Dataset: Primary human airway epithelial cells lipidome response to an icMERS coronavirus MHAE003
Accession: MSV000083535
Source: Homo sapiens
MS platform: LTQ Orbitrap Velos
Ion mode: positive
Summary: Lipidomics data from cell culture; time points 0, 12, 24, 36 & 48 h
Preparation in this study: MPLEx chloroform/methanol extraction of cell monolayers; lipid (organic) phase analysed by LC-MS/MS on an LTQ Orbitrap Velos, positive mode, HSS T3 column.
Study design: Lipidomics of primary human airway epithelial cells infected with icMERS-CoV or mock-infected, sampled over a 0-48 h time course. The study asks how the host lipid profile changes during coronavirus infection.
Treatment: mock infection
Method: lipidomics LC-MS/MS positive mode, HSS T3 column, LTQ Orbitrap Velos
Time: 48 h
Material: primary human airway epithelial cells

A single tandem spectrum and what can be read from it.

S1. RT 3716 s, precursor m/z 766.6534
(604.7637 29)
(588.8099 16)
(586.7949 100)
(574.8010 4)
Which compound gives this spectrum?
Ion formula C46H88NO7+; adduct and structure open. This scan alone may not settle the call. Much of the strong signal is not assigned to this ion.
